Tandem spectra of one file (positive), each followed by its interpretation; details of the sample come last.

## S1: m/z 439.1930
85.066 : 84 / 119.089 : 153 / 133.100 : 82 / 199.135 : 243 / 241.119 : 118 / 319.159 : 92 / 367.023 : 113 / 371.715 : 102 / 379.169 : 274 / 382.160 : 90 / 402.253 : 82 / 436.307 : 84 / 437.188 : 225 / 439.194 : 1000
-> Tentative composition C20H32NaO9+. This scan alone may not settle the call. It comes off at 259 s.

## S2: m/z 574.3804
89.060 : 68 <C4H9O2+> / 133.084 : 53 / 143.107 : 1000 <C8H15O2+> / 144.110 : 69 / 177.117 : 35 / 557.352 : 293 <C26H53O12+ (loss of NH3)> / 558.360 : 67 / 571.238 : 67 / 574.381 : 614 <precursor>
-> Tentatively CCCCCC(=O)OCCOCCOCCOCCOCCOCCOCCOCCOCCOCCO (C26H52O12, [M+NH4]+). Likely class: Fatty Acyls. (p = 0.69). It comes off at 259 s.
Candidates for C26H52O12 [M+NH4]+, with the chance of each: 69% CCCCCC(=O)OCCOCCOCCOCCOCCOCCOCCOCCOCCOCCO; 4% CCC(C)(C)C(=O)OCCOCCOCCOCCOCCOCCOCCOCCOCCOCCO; 27% none of these

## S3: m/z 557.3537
86.063 : 44 / 87.048 : 55 / 89.060 : 195 <C4H9O2+> / 124.080 : 48 / 131.070 : 75 <C6H11O3+> / 133.087 : 158 / 143.107 : 1000 <C8H15O2+> / 144.110 : 130 / 177.112 : 111 / 211.110 : 45 <C15H15O+> / 250.804 : 54 / 275.197 : 50 / 391.213 : 47 / 557.350 : 172 <precursor>
-> Tentative composition C26H53O12+. This scan alone may not settle the call. (p = 0.89). It comes off at 259 s.

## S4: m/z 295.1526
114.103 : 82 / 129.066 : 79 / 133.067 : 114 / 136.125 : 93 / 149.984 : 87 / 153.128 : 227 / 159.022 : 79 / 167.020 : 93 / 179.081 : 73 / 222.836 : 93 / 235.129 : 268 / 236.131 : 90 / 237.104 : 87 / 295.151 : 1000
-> Tentative composition C14H24NaO5+. This scan alone may not settle the call. It comes off at 260 s.

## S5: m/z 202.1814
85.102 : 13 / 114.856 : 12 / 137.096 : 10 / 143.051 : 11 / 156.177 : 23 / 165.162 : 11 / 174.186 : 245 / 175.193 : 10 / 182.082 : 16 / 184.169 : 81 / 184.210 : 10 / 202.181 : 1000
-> Composition C11H24NO2+; not identified further. This scan alone may not settle the call. It comes off at 261 s.

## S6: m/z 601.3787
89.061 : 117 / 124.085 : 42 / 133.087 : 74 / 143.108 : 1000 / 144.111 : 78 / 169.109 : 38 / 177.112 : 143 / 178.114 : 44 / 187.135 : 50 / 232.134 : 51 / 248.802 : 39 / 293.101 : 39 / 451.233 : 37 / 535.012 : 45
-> Tentative composition C28H57O13+. This scan alone may not settle the call. It comes off at 261 s.

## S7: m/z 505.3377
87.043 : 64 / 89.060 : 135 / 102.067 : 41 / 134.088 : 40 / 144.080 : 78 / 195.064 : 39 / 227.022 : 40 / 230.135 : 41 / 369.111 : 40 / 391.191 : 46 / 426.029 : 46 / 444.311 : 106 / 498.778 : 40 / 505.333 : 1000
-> Tentative composition C26H49O9+. This scan alone may not settle the call. It comes off at 262 s.

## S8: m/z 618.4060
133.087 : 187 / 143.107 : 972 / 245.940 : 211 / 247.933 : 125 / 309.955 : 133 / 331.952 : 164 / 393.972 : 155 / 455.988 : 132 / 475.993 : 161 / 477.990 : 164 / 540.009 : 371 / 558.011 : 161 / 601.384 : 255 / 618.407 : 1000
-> Composition C28H60NO13+; not identified further. This scan alone may not settle the call. It comes off at 263 s.

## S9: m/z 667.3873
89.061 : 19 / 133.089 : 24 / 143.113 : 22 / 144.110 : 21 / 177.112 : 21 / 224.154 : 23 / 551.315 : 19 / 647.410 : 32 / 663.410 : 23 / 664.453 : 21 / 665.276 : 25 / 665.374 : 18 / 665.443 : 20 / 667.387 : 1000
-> Tentative composition C30H60NaO14+. Another ion of the same compound would help confirm this. It comes off at 264 s.

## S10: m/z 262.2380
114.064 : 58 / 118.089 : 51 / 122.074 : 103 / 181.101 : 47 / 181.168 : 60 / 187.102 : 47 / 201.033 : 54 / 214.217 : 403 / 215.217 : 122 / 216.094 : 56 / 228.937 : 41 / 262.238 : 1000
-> Tentative composition C14H32NO3+. It comes off at 265 s.

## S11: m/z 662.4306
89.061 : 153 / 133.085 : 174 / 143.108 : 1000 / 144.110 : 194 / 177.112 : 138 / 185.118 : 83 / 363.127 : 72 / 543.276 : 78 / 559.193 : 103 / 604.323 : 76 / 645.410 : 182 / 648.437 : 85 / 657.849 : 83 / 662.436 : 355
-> Tentative composition C30H64NO14+. Much of the strong signal is not assigned to this ion. It comes off at 265 s.

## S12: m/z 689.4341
87.050 : 100 / 89.059 : 85 <C4H9O2+> / 133.091 : 123 / 143.107 : 1000 <C8H15O2+> / 177.112 : 169 / 243.155 : 69 / 260.026 : 69 / 303.129 : 71 <C10H23O10+> / 386.104 : 79 / 399.151 : 77 / 501.293 : 94 / 575.785 : 83 / 595.196 : 85 / 653.421 : 71
-> Tentative composition C32H65O15+. Another ion of the same compound would help confirm this. (p = 0.66). It comes off at 265 s.

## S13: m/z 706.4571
89.061 : 69 / 109.104 : 69 / 133.088 : 245 / 143.107 : 626 <C8H15O2+> / 397.245 : 74 / 407.203 : 86 / 467.213 : 76 / 582.372 : 79 / 689.415 : 109 / 690.442 : 79 / 703.375 : 67 / 704.393 : 67 / 704.909 : 127 / 706.461 : 1000 <precursor>
-> Tentative composition C32H68NO15+. This scan alone may not settle the call. (p = 0.81). It comes off at 266 s.

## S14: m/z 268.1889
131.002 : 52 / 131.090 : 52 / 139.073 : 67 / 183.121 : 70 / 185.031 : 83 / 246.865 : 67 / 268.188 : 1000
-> Tentative composition C13H27NNaO3+. Another ion of the same compound would help confirm this. It comes off at 266 s.

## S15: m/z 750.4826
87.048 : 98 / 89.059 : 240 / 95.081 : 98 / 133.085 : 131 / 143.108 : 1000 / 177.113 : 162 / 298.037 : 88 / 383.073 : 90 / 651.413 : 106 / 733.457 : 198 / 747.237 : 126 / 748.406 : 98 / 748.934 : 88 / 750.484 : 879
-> Tentative composition C34H72NO16+. This scan alone may not settle the call. It comes off at 267 s.

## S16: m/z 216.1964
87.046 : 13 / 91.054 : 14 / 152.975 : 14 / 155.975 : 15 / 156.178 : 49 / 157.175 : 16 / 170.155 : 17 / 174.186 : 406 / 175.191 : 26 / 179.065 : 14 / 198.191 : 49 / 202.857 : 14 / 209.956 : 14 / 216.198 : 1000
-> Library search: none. Formula candidates: C12H26NO2+ (score 0.13, explains 28%). Precursor loses C2H2O to 174.186. Small ions: 174.186 C10H24NO+. It comes off at 269 s.

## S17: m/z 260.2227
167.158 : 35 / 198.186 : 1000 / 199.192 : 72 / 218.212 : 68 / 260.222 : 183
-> Tentative composition C14H30NO3+. This scan alone may not settle the call. It comes off at 273 s.

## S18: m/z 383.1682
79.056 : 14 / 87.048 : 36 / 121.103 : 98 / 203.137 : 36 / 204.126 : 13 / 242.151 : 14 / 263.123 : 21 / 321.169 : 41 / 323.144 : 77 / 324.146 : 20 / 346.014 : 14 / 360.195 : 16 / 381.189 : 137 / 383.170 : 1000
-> Tentative composition C17H28NaO8+. This scan alone may not settle the call. It comes off at 276 s.

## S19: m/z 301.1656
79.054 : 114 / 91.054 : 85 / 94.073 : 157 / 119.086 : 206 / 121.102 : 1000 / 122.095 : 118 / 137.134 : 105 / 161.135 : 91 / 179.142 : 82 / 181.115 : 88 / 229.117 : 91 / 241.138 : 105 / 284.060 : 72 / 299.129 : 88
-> Tentative composition C16H21N4O2+. It comes off at 276 s.

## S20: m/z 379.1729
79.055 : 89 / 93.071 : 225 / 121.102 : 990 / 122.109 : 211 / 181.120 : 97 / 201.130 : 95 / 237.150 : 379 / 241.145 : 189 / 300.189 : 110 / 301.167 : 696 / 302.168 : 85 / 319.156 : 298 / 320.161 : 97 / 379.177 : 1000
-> Tentative composition C20H27O7+. This scan alone may not settle the call. It comes off at 276 s.

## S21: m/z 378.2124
79.057 : 232 / 121.101 : 816 <C9H13+> / 161.133 : 374 <C12H17+> / 179.144 : 463 / 237.150 : 211 / 239.160 : 439 / 241.143 : 247 <C13H21O4+ (loss of C4H11NO4)> / 299.184 : 371 <C16H27O5+ (loss of CH5NO3)> / 300.188 : 316 / 301.165 : 1000 <C15H25O6+ (loss of C2H7NO2)> / 319.146 : 166 / 321.160 : 124 / 356.016 : 124 / 376.301 : 132
-> Tentative composition C17H32NO8+. This scan alone may not settle the call. (p = 0.82). It comes off at 277 s.

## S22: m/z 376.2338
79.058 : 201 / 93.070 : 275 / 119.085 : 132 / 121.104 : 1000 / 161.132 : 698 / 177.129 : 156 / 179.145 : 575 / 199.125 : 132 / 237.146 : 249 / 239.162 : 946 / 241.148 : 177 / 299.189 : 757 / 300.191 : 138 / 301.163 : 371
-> Composition C18H34NO7+; not identified further. This scan alone may not settle the call. It comes off at 278 s.

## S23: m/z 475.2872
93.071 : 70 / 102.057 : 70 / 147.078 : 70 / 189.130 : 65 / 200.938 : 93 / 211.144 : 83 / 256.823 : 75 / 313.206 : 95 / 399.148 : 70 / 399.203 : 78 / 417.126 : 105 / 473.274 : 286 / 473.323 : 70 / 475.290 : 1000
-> Tentative composition C28H43O4S+. This scan alone may not settle the call. It comes off at 279 s.

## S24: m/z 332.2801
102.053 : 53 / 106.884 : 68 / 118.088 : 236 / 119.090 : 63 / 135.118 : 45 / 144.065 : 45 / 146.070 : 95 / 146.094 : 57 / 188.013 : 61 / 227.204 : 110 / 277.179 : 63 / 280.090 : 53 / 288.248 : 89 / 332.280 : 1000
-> Tentative composition C18H38NO4+. This scan alone may not settle the call. It comes off at 280 s.

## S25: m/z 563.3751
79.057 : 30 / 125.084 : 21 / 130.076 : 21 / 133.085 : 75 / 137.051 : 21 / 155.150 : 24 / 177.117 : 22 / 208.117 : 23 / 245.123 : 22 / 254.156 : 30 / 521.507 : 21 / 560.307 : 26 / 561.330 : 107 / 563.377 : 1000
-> Composition C27H56NaO10+; not identified further. Another ion of the same compound would help confirm this. It comes off at 281 s.

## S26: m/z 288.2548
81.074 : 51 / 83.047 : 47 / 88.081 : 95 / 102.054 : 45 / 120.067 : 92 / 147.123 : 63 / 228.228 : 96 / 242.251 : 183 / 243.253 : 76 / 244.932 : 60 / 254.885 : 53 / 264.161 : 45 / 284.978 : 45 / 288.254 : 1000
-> Composition C16H34NO3+; not identified further. This scan alone may not settle the call. It comes off at 283 s.

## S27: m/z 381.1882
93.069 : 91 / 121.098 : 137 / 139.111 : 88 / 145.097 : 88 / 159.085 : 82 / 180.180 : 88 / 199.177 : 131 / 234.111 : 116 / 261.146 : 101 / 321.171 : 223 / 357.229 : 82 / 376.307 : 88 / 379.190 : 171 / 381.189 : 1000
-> Tentative composition C18H30NaO7+. It comes off at 284 s.

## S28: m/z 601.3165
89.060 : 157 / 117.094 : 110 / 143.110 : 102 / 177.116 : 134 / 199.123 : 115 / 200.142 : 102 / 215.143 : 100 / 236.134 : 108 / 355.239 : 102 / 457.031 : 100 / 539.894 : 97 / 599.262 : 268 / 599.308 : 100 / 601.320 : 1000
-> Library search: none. No confident formula. Small ions: 89.060 C4H9O2+. Often a marker: 89.060 (polyethylene glycol unit); isomers are possible. It comes off at 285 s.

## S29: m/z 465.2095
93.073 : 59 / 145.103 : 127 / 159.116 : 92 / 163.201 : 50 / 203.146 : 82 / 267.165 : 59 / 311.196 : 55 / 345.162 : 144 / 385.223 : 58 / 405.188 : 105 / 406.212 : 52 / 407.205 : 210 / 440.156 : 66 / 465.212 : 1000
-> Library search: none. No confident formula. Precursor loses C2H4O2 to 405.188. Small ions: 159.116 C12H15+. It comes off at 286 s.

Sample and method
Species: Homo sapiens
MS platform: maXis
Study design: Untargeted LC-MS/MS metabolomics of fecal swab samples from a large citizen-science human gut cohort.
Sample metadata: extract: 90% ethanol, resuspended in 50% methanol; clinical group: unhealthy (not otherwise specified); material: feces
Title: AmericanGut3K dataset
